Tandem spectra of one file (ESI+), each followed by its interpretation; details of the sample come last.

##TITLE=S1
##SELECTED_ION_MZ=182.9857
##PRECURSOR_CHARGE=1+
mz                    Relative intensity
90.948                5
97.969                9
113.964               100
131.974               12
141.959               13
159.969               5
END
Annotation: Reads as inorganic or metal-containing ion. Confidence 0.80. Eluted at 0.1 min.

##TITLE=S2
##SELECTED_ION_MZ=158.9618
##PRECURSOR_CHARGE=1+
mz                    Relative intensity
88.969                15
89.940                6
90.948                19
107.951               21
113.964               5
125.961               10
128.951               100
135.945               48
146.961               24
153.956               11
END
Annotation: Reads as inorganic or metal-containing ion. Confidence 0.80. Eluted at 0.1 min.

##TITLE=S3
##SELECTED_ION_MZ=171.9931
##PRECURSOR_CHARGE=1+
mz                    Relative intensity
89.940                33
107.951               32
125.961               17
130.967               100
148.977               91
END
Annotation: Reads as inorganic or metal-containing ion. Confidence 0.80. Eluted at 0.3 min.

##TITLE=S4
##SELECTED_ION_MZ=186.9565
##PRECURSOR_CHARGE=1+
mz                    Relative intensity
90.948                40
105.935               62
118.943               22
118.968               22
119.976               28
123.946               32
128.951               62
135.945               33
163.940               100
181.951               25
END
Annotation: Reads as inorganic or metal-containing ion. Confidence 0.80. Eluted at 0.5 min.

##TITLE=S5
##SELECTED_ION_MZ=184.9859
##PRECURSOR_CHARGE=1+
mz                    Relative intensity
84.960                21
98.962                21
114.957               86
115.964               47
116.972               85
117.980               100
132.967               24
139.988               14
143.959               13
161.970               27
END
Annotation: Reads as inorganic or metal-containing ion. Confidence 0.80. Eluted at 0.5 min.

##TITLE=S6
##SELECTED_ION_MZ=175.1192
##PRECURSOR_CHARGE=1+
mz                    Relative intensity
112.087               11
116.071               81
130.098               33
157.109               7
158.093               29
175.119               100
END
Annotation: Likely Arginine, NC(N)=NCCCC(N)C(=O)O (C6H14N4O2, [M+H]+). Confidence 0.89. Eluted at 0.6 min.
Annotated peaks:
  112.087 C5H10N3+ (loss of CH5NO2)
  116.071 C5H10NO2+ (piece *CCCC(N)C(=O)O)
  130.098 C5H12N3O+ (loss of CH3NO)
  157.109 C6H13N4O+ (loss of H2O)
  158.093 C6H12N3O2+ (loss of NH3)
  175.119 C6H15N4O2+ precursor
Structure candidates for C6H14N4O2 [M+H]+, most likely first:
  Arginine, NC(N)=NCCCC(N)C(=O)O 89%
  something else 11%

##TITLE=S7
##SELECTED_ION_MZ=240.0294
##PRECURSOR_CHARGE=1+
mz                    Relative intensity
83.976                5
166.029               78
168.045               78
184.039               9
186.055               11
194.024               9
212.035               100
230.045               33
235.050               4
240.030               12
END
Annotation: Mass differences fit CO to 212.035, C2H2O3 to 166.029. No formula scored well. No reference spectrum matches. Eluted at 0.6 min.

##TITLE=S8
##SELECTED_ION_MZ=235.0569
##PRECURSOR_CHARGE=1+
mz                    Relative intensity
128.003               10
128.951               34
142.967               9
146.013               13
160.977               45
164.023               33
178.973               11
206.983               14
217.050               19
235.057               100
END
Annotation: Ion formula probably C7H11N2O7+. This scan alone may not settle the call. Some main peaks are unassigned, so the spectrum may be mixed. Eluted at 0.6 min.

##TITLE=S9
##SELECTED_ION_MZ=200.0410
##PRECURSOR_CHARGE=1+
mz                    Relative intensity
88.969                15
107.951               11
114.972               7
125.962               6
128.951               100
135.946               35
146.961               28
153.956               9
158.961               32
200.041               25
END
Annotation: Reads as inorganic or metal-containing ion. Confidence 0.80. Eluted at 0.6 min.

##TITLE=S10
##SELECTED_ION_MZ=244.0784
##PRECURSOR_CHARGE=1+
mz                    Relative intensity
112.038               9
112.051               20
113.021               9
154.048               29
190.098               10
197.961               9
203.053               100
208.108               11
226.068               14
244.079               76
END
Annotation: Ion formula probably C8H15NNaO6+. This scan alone may not settle the call. Confidence 0.79. Eluted at 0.6 min.
Annotated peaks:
  112.038 C3H7NNaO2+
  113.021 C3H6NaO3+
  154.048 C5H9NNaO3+ (loss of C3H6O3)
  203.053 C6H12NaO6+ (loss of C2H3N)
  244.079 C8H15NNaO6+ precursor
Structure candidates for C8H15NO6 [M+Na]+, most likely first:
  N-Acetyl-D-Mannosamine, CC(=O)NC(C=O)C(O)C(O)C(O)CO 15%
  N-acetylglucosamine, CC(=O)NC1C(O)OC(CO)C(O)C1O 8%
  something else 77%

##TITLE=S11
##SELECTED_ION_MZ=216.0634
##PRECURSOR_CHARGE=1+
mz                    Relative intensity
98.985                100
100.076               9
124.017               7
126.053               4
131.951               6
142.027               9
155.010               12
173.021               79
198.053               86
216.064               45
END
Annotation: Likely glycerol-3-phosphoethanolamine, NCCOP(=O)(O)OCC(O)CO (C5H14NO6P, [M+H]+). Confidence 0.90. Eluted at 0.6 min.
Annotated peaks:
  98.985 H4O4P+
  100.076 C5H10NO+
  124.017 C2H7NO3P+ (loss of C3H8O3)
  142.027 C2H9NO4P+ (loss of C3H6O2)
  155.010 C3H8O5P+ (loss of C2H7NO)
  173.021 C3H10O6P+ (loss of C2H5N)
  198.053 C5H13NO5P+ (loss of H2O)
  216.064 C5H15NO6P+ precursor
Structure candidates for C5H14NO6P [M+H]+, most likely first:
  glycerol-3-phosphoethanolamine, NCCOP(=O)(O)OCC(O)CO 90%
  something else 10%

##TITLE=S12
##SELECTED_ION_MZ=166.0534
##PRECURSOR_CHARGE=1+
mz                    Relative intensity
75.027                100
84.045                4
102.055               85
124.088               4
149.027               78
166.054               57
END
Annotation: Likely Methionine sulfoxide, C[S+]([O-])CCC(N)C(=O)O (C5H11NO3S, [M+H]+). Confidence 0.87. Eluted at 0.6 min.
Annotated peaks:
  75.027 C3H7S+ (loss of C2H5NO3)
  84.045 C4H6NO+ (loss of CH6O2S)
  102.055 C4H8NO2+ (piece *CCC(N)C(=O)O)
  149.027 C5H9O3S+ (loss of NH3)
  166.054 C5H12NO3S+ precursor
Structure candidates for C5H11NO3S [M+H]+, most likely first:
  Methionine sulfoxide, C[S+]([O-])CCC(N)C(=O)O 87%
  something else 13%

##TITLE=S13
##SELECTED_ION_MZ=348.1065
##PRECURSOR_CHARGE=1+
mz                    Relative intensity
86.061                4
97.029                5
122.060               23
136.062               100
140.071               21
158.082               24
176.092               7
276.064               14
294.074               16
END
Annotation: Fragments with one fitting formula: 158.082 C7H12NO3+, 136.062 C5H6N5+, 122.060 C7H8NO+, 97.029 C5H5O2+. Often a marker: 136.062 (protonated adenine); isomers are possible. No formula scored well. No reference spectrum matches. Eluted at 0.6 min.

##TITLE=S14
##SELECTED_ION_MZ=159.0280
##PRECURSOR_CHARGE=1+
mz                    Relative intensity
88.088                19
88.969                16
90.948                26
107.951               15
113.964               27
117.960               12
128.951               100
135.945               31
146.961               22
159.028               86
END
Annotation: Reads as inorganic or metal-containing ion. Confidence 0.80. Eluted at 0.7 min.

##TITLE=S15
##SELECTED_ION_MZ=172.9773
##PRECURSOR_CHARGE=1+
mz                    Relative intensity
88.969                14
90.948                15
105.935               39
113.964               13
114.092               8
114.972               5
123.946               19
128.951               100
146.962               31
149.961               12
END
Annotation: Reads as inorganic or metal-containing ion. Confidence 0.80. Eluted at 0.8 min.

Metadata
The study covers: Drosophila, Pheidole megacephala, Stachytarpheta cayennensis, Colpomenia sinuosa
Mass spectrometer: Q Exactive
Method: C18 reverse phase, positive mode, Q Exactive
Material: insect
Extract: methanol-water (4:1)
Latitude and longitude as deposited: 21.62 N, 158.02 W
Data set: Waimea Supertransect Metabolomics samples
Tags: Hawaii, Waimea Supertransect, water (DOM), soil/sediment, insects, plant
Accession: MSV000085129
